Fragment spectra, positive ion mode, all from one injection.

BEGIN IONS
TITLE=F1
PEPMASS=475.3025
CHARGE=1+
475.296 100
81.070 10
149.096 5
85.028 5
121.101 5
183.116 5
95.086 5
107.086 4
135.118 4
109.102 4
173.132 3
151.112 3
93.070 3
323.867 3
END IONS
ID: Small ions: 173.132 C13H17+, 151.112 C10H15O+, 149.096 C10H13O+, 135.118 C10H15+, 121.101 C9H13+, 109.102 C8H13+, 107.086 C8H11+, 95.086 C7H11+, 93.070 C7H9+, 85.028 C4H5O2+, 81.070 C6H9+. Ranked ion formulas (unconfirmed): C26H44NaO6+ (score 0.10, explains 73%). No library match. Elutes at 317 s.

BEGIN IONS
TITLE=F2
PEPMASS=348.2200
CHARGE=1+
209.190 100 C14H25O+ (loss of C3H9NO3S)
113.060 100 C6H9O2+
191.179 92 C14H23+ (loss of C3H11NO4S)
331.194 67 C17H31O4S+ (loss of NH3)
69.070 54 C5H9+
95.086 51 C7H11+
199.152 51 C12H23S+ (loss of C5H11NO4)
83.086 50 C6H11+
109.101 47 C8H13+
135.117 45 C10H15+
121.101 36 C9H13+
81.070 30 C6H9+
97.101 30 C7H13+
57.070 30 C4H9+
END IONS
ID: Best ion formula, uncertain: C17H34NO4S+. Estimated probability 0.51. Elutes at 312 s.

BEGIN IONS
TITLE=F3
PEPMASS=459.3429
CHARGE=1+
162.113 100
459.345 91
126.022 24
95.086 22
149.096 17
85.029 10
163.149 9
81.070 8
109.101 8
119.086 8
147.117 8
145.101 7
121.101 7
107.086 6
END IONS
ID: Small ions: 163.149 C12H19+, 162.113 C7H16NO3+, 149.096 C10H13O+, 147.117 C11H15+, 145.101 C11H13+, 121.101 C9H13+, 119.086 C9H11+, 109.101 C8H13+, 107.086 C8H11+, 95.086 C7H11+, 85.029 C4H5O2+, 81.070 C6H9+. Ranked ion formulas (unconfirmed): C24H47N2O6+ (score 0.41, explains 82%). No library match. Elutes at 314 s.

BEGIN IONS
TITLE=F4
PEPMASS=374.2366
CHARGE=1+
95.086 100 C7H11+
81.070 94 C6H9+
193.195 91 C14H25+ (loss of C5H11NO4S)
217.196 67 C16H25+ (loss of C3H11NO4S)
69.070 61 C5H9+
109.101 56 C8H13+
83.086 51 C6H11+
97.101 48 C7H13+
67.055 44 C5H7+
133.101 40 C10H13+
235.206 38 C16H27O+ (loss of C3H9NO3S)
123.117 35 C9H15+
147.117 35 C11H15+
121.101 32 C9H13+
END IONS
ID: C19H36NO4S+; most likely C19H35NO4S as [M+H]+. No structure assigned. Estimated probability 0.82. Elutes at 326 s.
Structure candidates for C19H35NO4S [M+H]+, most likely first: 0.10 CCCCCCC=CCCCCCC(CC(=O)O)SCC(N)C(=O)O (in silico); 0.90 other

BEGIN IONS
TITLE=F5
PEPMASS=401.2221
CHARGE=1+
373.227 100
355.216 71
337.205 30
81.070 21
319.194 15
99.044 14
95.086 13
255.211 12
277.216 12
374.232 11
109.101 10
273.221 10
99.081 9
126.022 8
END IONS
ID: Precursor loses CO to 373.227, CH2O2 to 355.216. Ranked ion formulas (unconfirmed): C26H29N2O2+ (score 0.89, explains 80%); C18H33N4O4S+ (score 0.11, explains 84%). Top candidate: [M+H]+ of C26H28N2O2. Under C26H29N2O2+: assigned ions: 373.227 C25H29N2O+, 355.216 C25H27N2+, 109.101 C8H13+, 99.081 C6H11O+, 99.044 C5H7O2+, 95.086 C7H11+, 81.070 C6H9+. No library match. Elutes at 320 s.

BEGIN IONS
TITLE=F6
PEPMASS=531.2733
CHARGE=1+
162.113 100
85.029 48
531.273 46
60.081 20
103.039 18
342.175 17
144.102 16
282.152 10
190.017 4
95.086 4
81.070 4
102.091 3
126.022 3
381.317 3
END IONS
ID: Ranked ion formulas (unconfirmed): C25H43N2O8S+ (score 0.56, explains 95%). Under C25H43N2O8S+: assigned ions: 342.175 C17H28NO4S+, 282.152 C15H24NO2S+, 190.017 C6H8NO4S+, 162.113 C7H16NO3+, 144.102 C7H14NO2+, 103.039 C4H7O3+, 95.086 C7H11+, 85.029 C4H5O2+, 81.070 C6H9+, 60.081 C3H10N+. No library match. Elutes at 314 s.

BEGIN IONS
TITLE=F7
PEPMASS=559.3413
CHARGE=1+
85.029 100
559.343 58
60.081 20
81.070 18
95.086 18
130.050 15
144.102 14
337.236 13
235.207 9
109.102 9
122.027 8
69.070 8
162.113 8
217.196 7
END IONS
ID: Small ions: 162.113 C7H16NO3+, 144.102 C7H14NO2+, 130.050 C5H8NO3+, 109.102 C8H13+, 95.086 C7H11+, 85.029 C4H5O2+, 81.070 C6H9+, 69.070 C5H9+, 60.081 C3H10N+. Often a marker: 85.029 (the acylcarnitine marker); isomers are possible. Ranked ion formulas (unconfirmed): C28H51N2O7S+ (score 0.11, explains 97%). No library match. Elutes at 324 s.

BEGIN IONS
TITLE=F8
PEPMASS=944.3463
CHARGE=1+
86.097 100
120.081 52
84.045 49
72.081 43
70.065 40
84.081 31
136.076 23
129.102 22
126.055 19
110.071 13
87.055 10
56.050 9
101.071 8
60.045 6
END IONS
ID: Small ions: 136.076 C8H10NO+, 129.102 C6H13N2O+, 126.055 C6H8NO2+, 120.081 C8H10N+, 110.071 C5H8N3+, 101.071 C4H9N2O+, 87.055 C3H7N2O+, 86.097 C5H12N+, 84.081 C5H10N+, 84.045 C4H6NO+, 72.081 C4H10N+, 70.065 C4H8N+, 60.045 C2H6NO+, 56.050 C3H6N+. Often a marker: 136.076 (tyrosine immonium), 120.081 (phenylalanine immonium), 86.097 (leucine or isoleucine immonium); isomers are possible. No confident formula. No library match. Elutes at 305 s.

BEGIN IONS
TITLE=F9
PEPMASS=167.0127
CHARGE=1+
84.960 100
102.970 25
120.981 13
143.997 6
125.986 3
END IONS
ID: Reads as inorganic or metal-containing ion. Estimated probability 0.80. Elutes at 301 s.

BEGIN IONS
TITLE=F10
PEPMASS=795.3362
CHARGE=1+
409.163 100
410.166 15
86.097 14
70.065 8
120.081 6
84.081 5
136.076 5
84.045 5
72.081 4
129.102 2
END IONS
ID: Small ions: 136.076 C8H10NO+, 120.081 C8H10N+, 86.097 C5H12N+, 84.081 C5H10N+, 70.065 C4H8N+. No confident formula. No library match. Elutes at 303 s.

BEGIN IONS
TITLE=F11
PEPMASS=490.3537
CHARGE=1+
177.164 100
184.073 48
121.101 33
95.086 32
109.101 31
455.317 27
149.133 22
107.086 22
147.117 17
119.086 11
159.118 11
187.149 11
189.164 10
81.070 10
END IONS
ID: Precursor loses H2O + NH3 to 455.317. Ranked ion formulas (unconfirmed): C29H48NO5+ (score 0.73, explains 95%). Under C29H48NO5+: peaks explained: 455.317 C29H43O4+, 189.164 C14H21+, 187.149 C14H19+, 177.164 C13H21+, 159.118 C12H15+, 149.133 C11H17+, 147.117 C11H15+, 121.101 C9H13+, 119.086 C9H11+, 109.101 C8H13+, 107.086 C8H11+, 95.086 C7H11+, 81.070 C6H9+. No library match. Elutes at 314 s.

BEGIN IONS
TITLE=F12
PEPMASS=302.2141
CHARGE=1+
165.164 100 C12H21+ (loss of C4H11NO2S)
95.086 70 C7H11+
285.188 64 C16H29O2S+ (loss of NH3)
109.101 55 C8H13+ (loss of C8H19NO2S)
189.164 49 C14H21+ (loss of C2H11NO2S)
81.070 48 C6H9+
69.070 30 C5H9+
242.248 27 C15H32NO+ (loss of COS)
83.086 26 C6H11+
61.011 24 C2H5S+
67.055 23 C5H7+
133.101 21 C10H13+ (loss of C6H19NO2S)
88.076 21 C4H10NO+
97.101 21 C7H13+
END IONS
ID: Best ion formula, uncertain: C16H32NO2S+. Estimated probability 0.81. Elutes at 302 s.

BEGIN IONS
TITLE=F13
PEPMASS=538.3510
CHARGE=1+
184.073 100 C5H15NO4P+
104.107 90 C5H14NO+
86.096 21 C5H12N+
538.351 14 precursor
125.000 7 C2H6O4P+
95.086 4 C7H11+
520.344 4
81.070 4 C6H9+
109.101 4
159.117 4
121.101 3
173.132 3
145.101 3
93.070 3
END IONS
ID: Probably LPC 18:1;O, C26H52NO8P, as [M+H]+. Estimated probability 0.89. Elutes at 309 s.

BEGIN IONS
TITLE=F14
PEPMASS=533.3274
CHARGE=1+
85.029 100 C4H5O2+
533.332 35 precursor
462.267 27 C26H40NO4S+ (loss of H9NO3)
162.113 25 C7H16NO3+
126.022 24 C2H8NO3S+
184.073 18 C9H12O4+•
311.222 18 C18H31O4+
383.331 15
60.081 9 C3H10N+
365.319 9
337.252 8
209.190 7 C14H25O+
130.086 7 C6H12NO2+
144.102 6 C7H14NO2+
END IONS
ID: [M+NH4]+ of C26H45NO7S; a weak lead is Taurocholic acid, CC(CCC(=O)NCCS(=O)(=O)O)C1CCC2C3C(O)CC4CC(O)CCC4(C)C3CC(O)C12C or something close to it. This scan alone may not settle the call. Estimated probability 0.59. Elutes at 315 s.

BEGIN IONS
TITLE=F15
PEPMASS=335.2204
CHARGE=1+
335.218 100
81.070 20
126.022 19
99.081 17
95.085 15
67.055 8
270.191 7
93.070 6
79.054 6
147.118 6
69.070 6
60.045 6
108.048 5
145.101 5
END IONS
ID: Small ions: 145.101 C11H13+, 99.081 C6H11O+, 95.085 C7H11+, 93.070 C7H9+, 81.070 C6H9+, 79.054 C6H7+, 69.070 C5H9+, 67.055 C5H7+, 60.045 C2H6NO+. No confident formula. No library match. Elutes at 316 s.

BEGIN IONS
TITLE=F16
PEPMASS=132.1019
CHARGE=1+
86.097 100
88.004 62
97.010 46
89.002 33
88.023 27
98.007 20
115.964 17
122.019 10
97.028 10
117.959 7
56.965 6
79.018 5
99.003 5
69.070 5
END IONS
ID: [M+H]+ of C6H13NO2; a weak lead is Leucine, CC(C)CC(N)C(=O)O or something close to it. Much of the strong signal is not assigned to this ion. Elutes at 325 s.

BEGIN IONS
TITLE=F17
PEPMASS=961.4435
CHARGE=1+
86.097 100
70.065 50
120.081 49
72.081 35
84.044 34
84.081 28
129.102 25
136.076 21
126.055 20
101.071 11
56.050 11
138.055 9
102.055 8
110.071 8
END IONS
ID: Small ions: 138.055 C7H8NO2+, 136.076 C8H10NO+, 129.102 C6H13N2O+, 126.055 C6H8NO2+, 120.081 C8H10N+, 110.071 C5H8N3+, 102.055 C4H8NO2+, 101.071 C4H9N2O+, 86.097 C5H12N+, 84.081 C5H10N+, 84.044 C4H6NO+, 72.081 C4H10N+, 70.065 C4H8N+, 56.050 C3H6N+. Often a marker: 136.076 (tyrosine immonium), 120.081 (phenylalanine immonium), 86.097 (leucine or isoleucine immonium); isomers are possible. No confident formula. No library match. Elutes at 307 s.

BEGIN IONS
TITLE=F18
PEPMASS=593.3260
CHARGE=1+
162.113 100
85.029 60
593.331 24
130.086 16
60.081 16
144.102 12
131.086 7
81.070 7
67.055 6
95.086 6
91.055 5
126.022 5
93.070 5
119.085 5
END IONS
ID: Small ions: 162.113 C7H16NO3+, 144.102 C7H14NO2+, 131.086 C10H11+, 130.086 C6H12NO2+, 119.085 C9H11+, 95.086 C7H11+, 93.070 C7H9+, 91.055 C7H7+, 85.029 C4H5O2+, 81.070 C6H9+, 67.055 C5H7+, 60.081 C3H10N+. Often a marker: 85.029 (the acylcarnitine marker); isomers are possible. Ranked ion formulas (unconfirmed): C31H49N2O7S+ (score 0.43, explains 94%). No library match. Elutes at 313 s.

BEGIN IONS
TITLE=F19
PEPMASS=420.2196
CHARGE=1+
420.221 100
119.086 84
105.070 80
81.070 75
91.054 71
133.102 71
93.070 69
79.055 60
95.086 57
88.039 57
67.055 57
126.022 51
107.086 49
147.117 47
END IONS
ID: Ranked ion formulas (unconfirmed): C23H34NO4S+ (score 0.76, explains 100%); C26H31ClN3+ (score 0.19, explains 95%). Top candidate: [M+H]+ of C23H33NO4S. Under C23H34NO4S+: peaks explained: 147.117 C11H15+, 133.102 C10H13+, 126.022 C2H8NO3S+, 119.086 C9H11+, 107.086 C8H11+, 105.070 C8H9+, 95.086 C7H11+, 93.070 C7H9+, 91.054 C7H7+, 88.039 C3H6NO2+, 81.070 C6H9+, 79.055 C6H7+, 67.055 C5H7+. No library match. Elutes at 316 s.

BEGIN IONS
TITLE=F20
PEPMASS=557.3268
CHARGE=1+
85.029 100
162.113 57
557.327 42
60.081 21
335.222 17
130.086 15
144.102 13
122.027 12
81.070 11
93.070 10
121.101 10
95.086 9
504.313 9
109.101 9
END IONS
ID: Small ions: 162.113 C7H16NO3+, 144.102 C7H14NO2+, 130.086 C6H12NO2+, 121.101 C9H13+, 109.101 C8H13+, 95.086 C7H11+, 93.070 C7H9+, 85.029 C4H5O2+, 81.070 C6H9+, 60.081 C3H10N+. Often a marker: 85.029 (the acylcarnitine marker); isomers are possible. No confident formula. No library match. Elutes at 313 s.

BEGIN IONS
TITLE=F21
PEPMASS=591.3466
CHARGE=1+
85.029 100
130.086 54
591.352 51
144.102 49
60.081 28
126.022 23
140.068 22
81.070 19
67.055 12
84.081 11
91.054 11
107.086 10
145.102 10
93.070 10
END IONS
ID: Small ions: 145.102 C11H13+, 144.102 C7H14NO2+, 130.086 C6H12NO2+, 107.086 C8H11+, 93.070 C7H9+, 91.054 C7H7+, 85.029 C4H5O2+, 84.081 C5H10N+, 81.070 C6H9+, 67.055 C5H7+, 60.081 C3H10N+. Often a marker: 85.029 (the acylcarnitine marker); isomers are possible. Ranked ion formulas (unconfirmed): C32H51N2O6S+ (score 0.20, explains 94%). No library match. Elutes at 305 s.

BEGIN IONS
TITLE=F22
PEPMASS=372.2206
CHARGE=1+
115.087 100
81.070 70 C6H9+
95.086 65 C7H11+
121.101 65 C9H13+
355.262 64
107.086 54 C8H11+
93.070 53 C7H9+
191.180 48 C14H23+ (loss of C5H11NO4S)
69.070 36 C5H9+
67.055 36 C5H7+
109.101 30 C8H13+
309.188 28 C18H29O2S+ (loss of CH5NO2)
70.065 28 C4H8N+
131.086 27 C10H11+
END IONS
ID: C19H34NO4S+; most likely C19H33NO4S as [M+H]+. No structure assigned. Estimated probability 0.89. Elutes at 308 s.
Structure candidates for C19H33NO4S [M+H]+, most likely first: 0.10 CCCCCCCCCC=CC=CC(CC(=O)O)SCC(N)C(=O)O (in silico); 0.90 other

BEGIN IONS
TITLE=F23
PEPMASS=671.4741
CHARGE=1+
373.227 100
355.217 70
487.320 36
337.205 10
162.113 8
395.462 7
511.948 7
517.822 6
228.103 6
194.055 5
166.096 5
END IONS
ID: Ranked ion formulas (unconfirmed): C34H69N2NaO7P+ (score 0.59, explains 89%). Top candidate: [M+Na]+ of C34H69N2O7P. Under C34H69N2NaO7P+: fragment formulas: 487.320 C26H48O6P+, 395.462 C28H59+, 373.227 C18H34N2O4P+, 228.103 C14H14NO2+, 194.055 C4H14NNaO4P+, 162.113 C7H16NO3+. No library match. Elutes at 322 s.

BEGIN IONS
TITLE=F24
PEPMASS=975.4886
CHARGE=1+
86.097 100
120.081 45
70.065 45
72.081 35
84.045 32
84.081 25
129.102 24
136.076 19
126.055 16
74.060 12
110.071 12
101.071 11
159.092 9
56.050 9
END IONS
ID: Small ions: 159.092 C10H11N2+, 136.076 C8H10NO+, 126.055 C6H8NO2+, 120.081 C8H10N+, 110.071 C5H8N3+, 101.071 C4H9N2O+, 86.097 C5H12N+, 84.081 C5H10N+, 84.045 C4H6NO+, 74.060 C3H8NO+, 72.081 C4H10N+, 70.065 C4H8N+, 56.050 C3H6N+. Often a marker: 136.076 (tyrosine immonium), 120.081 (phenylalanine immonium), 86.097 (leucine or isoleucine immonium); isomers are possible. No confident formula. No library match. Elutes at 303 s.

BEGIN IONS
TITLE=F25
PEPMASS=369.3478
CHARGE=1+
105.070 100 C8H9+
351.338 56 C22H43N2O+ (loss of H2O)
334.310 51 C22H40NO+ (loss of H2O + NH3)
72.081 38 C4H10N+
369.348 27 precursor
119.049 8 C8H7O+
81.070 8 C6H9+
106.073 4
119.086 4 C9H11+
67.055 4 C5H7+
95.086 4
335.315 3
109.101 3
93.070 3
END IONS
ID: A weak lead: FA 18:1;O amide of putrescine, C22H44N2O2, [M+H]+. Estimated probability 0.81. Elutes at 302 s.

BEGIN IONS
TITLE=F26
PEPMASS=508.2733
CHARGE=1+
151.076 100 C9H11O2+
126.022 72 C2H8NO3S+
191.107 26 C12H15O2+
81.070 15 C6H9+
358.207 13
95.086 13 C7H11+
177.128 11 C12H17O+
135.117 11 C10H15+
149.133 10 C11H17+
234.080 10 C9H16NO4S+
109.101 5 C8H13+
123.055 5
215.179 5 C16H23+
149.096 5 C10H13O+
END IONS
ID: C27H42NO6S+; most likely C27H41NO6S as [M+H]+. No structure assigned. Likely class: Prenol lipids. Estimated probability 0.89. Elutes at 326 s.
Structure candidates for C27H41NO6S [M+H]+, most likely first: 0.21 CC(=CCCC1(C)CCc2cc(O)c(C)c(C)c2O1)CCC=C(C)CCC(=O)NCCS(=O)(=O)O (in silico); 0.79 other

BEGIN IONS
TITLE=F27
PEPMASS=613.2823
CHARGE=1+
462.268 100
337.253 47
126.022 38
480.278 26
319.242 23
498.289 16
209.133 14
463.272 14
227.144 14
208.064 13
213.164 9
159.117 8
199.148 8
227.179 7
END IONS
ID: Ion formula C26H49N2O10S2+; adduct and structure open. Elutes at 322 s.

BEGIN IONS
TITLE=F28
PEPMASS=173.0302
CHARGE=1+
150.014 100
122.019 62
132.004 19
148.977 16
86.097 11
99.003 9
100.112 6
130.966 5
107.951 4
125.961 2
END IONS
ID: No confident formula. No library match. Elutes at 310 s.

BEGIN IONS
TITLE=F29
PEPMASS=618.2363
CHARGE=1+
148.004 100 C2H7NNaO3S+
395.257 27
520.272 24 C26H43NNaO6S+ (loss of H2O4S)
502.260 16
484.250 13 C25H40O7S+•
85.029 4 C4H5O2+
332.377 4
359.236 3
577.367 3
263.301 3
85.003 3
END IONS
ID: [M+Na]+ of C26H45NO10S2; a weak lead is 3-Sulfocholyltaurine, CC(CCC(=O)NCCS(=O)(=O)O)C1CCC2C3C(O)CC4CC(OS(=O)(=O)O)CCC4(C)C3CC(O)C12C or something close to it. Likely class: Steroids and steroid derivatives. Estimated probability 0.51. Elutes at 323 s.
Structure candidates for C26H45NO10S2 [M+Na]+, most likely first: 0.14 3-Sulfocholyltaurine, CC(CCC(=O)NCCS(=O)(=O)O)C1CCC2C3C(O)CC4CC(OS(=O)(=O)O)CCC4(C)C3CC(O)C12C; 0.09 CC(CCC(=O)NCCS(=O)(=O)O)C1CCC2C3C(OS(=O)(=O)O)CC4CC(O)CCC4(C)C3CC(O)C12C; 0.07 CC(CCC(=O)NCCS(=O)(=O)O)C1CCC2C3C(OS(=O)(=O)O)C(O)C4CC(O)CCC4(C)C3CCC12C; 0.70 other
